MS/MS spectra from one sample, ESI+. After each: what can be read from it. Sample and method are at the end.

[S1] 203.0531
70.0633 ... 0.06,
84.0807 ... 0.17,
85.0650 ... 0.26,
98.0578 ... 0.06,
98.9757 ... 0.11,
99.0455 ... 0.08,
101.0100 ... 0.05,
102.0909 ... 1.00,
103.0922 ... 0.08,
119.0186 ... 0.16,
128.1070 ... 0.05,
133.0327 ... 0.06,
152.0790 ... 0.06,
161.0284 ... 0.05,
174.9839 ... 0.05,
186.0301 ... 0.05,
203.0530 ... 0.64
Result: Not annotated. It comes off at 0.3 min.

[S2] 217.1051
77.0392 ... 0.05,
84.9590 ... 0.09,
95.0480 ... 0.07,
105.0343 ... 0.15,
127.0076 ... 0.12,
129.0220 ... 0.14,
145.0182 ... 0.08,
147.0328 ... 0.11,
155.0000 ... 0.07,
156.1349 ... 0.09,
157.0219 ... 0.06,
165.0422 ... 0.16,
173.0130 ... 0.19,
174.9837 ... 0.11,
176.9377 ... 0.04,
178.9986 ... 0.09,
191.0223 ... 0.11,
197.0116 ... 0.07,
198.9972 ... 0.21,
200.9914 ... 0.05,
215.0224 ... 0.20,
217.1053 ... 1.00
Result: Best ion formula, uncertain: C10H17O5+. May be an in-source fragment. Much of the strong signal is not assigned to this ion. It comes off at 0.5 min.

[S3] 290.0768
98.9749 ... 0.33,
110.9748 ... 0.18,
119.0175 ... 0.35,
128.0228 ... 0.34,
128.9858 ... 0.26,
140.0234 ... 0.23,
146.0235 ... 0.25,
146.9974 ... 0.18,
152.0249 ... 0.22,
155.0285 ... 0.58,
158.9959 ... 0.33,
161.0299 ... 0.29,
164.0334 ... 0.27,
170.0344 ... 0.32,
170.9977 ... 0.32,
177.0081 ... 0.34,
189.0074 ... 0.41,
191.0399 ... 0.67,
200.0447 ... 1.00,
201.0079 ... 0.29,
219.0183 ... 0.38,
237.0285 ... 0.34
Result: Losses from the precursor: C6H10O5 to 128.0228. It comes off at 0.3 min.

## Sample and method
Species: Homo sapiens
MS platform: impact
Sample: method: C18 RP-UHPLC, positive mode, Bruker Maxis Impact
Dataset: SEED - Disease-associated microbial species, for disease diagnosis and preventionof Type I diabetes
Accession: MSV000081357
